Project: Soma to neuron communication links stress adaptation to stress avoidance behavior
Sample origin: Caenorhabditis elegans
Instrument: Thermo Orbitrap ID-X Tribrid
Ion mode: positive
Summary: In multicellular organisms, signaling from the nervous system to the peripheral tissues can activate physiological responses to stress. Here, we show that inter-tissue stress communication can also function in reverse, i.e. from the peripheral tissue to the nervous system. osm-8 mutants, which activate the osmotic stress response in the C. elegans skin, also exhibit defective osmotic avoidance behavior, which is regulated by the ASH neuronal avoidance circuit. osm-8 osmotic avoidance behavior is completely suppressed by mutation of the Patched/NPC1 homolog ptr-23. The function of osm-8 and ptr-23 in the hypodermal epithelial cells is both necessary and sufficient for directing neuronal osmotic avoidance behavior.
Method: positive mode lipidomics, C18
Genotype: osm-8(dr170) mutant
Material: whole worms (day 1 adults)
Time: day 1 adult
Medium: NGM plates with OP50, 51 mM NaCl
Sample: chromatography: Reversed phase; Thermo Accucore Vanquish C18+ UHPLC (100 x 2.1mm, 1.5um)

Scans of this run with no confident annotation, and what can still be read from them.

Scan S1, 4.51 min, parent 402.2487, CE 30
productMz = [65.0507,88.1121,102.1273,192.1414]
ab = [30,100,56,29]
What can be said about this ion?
Ion formula probably C20H36NO7+. This ion alone may not settle the call. The spectrum may be mixed.

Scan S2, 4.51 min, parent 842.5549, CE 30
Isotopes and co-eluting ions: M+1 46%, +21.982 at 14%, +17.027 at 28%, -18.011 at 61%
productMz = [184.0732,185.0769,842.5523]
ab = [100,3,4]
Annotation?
Ion formula probably C45H81NO11P+.

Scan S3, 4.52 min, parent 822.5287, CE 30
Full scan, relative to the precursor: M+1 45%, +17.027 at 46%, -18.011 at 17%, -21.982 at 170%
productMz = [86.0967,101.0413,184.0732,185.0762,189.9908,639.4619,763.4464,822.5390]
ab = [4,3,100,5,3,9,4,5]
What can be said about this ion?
Ion formula probably C45H77NO10P+.

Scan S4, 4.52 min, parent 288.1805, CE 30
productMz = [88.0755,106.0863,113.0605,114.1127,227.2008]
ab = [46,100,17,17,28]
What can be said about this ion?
The ion is C14H26NO5+. A better scan would help confirm this. The spectrum may be mixed.
Ranked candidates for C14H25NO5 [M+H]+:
O=C(O)CC1(CC(=O)N(CCO)CCO)CCCCC1 (0.28)
none of these (0.72)

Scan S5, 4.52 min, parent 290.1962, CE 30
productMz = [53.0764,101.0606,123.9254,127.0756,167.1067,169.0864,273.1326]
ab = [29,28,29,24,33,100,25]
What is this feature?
Ion formula probably C14H28NO5+. A better scan would help confirm this. Some main peaks are unassigned, so the spectrum may be mixed. The spectrum may be mixed.

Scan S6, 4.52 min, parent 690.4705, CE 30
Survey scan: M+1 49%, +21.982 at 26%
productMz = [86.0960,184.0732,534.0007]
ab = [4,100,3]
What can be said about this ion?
A weak lead: PC 28:2;O, C36H68NO9P, [M+H]+. A better scan would help confirm this.

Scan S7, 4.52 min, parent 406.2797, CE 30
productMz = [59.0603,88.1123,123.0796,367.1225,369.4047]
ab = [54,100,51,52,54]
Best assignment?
Ion formula probably C20H40NO7+. A better scan would help confirm this. Some main peaks are unassigned, so the spectrum may be mixed. The spectrum may be mixed.

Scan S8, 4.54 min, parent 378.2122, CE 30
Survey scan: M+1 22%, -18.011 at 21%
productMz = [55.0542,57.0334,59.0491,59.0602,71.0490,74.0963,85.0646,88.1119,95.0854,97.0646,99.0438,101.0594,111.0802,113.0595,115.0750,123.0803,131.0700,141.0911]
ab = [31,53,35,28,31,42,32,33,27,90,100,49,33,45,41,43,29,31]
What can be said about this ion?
Ion formula probably C17H32NO8+. A better scan would help confirm this.

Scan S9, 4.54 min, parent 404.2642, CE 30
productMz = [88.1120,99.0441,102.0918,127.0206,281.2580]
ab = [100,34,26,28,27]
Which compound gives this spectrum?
Ion formula probably C20H38NO7+. A better scan would help confirm this. The spectrum may be mixed.

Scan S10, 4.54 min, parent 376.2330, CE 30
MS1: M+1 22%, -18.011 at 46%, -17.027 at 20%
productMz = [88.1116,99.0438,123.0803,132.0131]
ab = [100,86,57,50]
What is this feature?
Ion formula probably C18H34NO7+. A better scan would help confirm this.

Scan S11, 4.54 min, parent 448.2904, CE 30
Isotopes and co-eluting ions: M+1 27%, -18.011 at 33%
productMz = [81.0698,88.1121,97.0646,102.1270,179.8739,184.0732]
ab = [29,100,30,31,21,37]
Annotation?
Fragments with one fitting formula: 97.0646 C6H9O+, 88.1121 C5H14N+, 81.0698 C6H9+.

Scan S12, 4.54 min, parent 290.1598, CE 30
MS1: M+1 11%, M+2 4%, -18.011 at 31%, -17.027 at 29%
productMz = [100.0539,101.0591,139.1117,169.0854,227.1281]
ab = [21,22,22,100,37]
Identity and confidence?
Ion formula probably C13H24NO6+.

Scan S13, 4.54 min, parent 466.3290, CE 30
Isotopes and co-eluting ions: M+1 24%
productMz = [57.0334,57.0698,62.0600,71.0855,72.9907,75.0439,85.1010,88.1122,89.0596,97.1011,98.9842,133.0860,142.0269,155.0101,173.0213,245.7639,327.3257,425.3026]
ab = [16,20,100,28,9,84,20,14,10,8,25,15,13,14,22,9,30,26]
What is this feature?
A weak lead: LPE O-18:1, C23H48NO6P, [M+H]+.

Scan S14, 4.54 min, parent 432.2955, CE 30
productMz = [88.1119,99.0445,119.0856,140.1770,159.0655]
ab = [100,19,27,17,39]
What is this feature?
Ion formula probably C22H42NO7+. The spectrum may be mixed.

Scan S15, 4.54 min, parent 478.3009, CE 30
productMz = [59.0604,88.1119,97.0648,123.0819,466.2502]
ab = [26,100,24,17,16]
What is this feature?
Fragments with one fitting formula: 97.0648 C6H9O+, 88.1119 C5H14N+, 59.0604 C2H7N2+. The spectrum may be mixed.

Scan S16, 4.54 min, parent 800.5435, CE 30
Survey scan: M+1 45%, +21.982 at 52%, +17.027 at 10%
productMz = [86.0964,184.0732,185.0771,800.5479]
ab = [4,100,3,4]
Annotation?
C43H79NO10P+; most likely C43H78NO10P as [M+H]+. No structure assigned.

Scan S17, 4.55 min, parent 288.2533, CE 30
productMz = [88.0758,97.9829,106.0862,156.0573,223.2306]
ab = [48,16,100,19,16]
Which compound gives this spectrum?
[M+H]+ of C16H33NO3; a weak lead is Lauryl diethanolamide, CCCCCCCCCCCC(=O)N(CCO)CCO or something close to it. The spectrum may be mixed.
Ranked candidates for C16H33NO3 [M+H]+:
Lauryl diethanolamide, CCCCCCCCCCCC(=O)N(CCO)CCO (0.32)
none of these (0.68)

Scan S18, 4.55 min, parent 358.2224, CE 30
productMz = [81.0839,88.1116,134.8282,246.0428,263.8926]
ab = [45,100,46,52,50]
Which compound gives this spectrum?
Ion formula probably C18H32NO6+. A better scan would help confirm this. Some main peaks are unassigned, so the spectrum may be mixed. The spectrum may be mixed.

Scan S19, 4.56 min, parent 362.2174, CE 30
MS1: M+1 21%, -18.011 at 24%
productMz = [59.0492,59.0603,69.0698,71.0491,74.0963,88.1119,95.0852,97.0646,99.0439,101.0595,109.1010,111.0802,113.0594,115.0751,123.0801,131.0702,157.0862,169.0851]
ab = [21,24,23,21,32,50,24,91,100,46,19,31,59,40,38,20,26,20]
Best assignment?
The ion is C17H32NO7+. A better scan would help confirm this.

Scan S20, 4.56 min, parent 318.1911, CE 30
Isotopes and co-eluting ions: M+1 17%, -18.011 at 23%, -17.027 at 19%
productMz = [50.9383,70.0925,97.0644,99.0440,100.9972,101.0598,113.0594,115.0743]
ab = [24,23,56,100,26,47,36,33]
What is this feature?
Ion formula probably C15H28NO6+.

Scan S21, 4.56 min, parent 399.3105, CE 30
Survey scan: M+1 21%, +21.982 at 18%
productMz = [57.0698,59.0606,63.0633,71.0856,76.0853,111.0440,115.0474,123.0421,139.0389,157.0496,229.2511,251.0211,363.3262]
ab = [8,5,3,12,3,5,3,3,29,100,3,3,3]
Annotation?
C23H43O5+; most likely C23H42O5 as [M+H]+. No structure assigned. Likely class: Fatty Acyls.

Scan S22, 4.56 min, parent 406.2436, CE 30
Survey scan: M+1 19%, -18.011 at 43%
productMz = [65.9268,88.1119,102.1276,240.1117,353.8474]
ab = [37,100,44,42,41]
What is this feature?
Ion formula probably C19H36NO8+. A better scan would help confirm this.

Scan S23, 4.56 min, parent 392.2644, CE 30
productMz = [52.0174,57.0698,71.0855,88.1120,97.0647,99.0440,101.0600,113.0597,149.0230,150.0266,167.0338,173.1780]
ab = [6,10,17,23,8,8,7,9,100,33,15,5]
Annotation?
Ion formula probably C19H38NO7+. This ion alone may not settle the call. The spectrum may be mixed.

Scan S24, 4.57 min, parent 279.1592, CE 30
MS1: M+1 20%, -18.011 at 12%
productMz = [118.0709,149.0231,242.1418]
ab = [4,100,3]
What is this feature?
Ion formula probably C16H23O4+.
Ranked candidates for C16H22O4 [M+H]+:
Dibutyl phthalate, CCCCOC(=O)c1ccccc1C(=O)OCCCC (0.26)
Octyl hydrogen phthalate, CCCCCCCCOC(=O)c1ccccc1C(=O)O (0.05)
Diisobutyl phthalate, CC(C)COC(=O)c1ccccc1C(=O)OCC(C)C (0.05)
none of these (0.64)

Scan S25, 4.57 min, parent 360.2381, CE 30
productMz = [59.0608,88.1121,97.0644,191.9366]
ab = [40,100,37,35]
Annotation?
Ion formula probably C18H34NO6+. A better scan would help confirm this. The spectrum may be mixed.
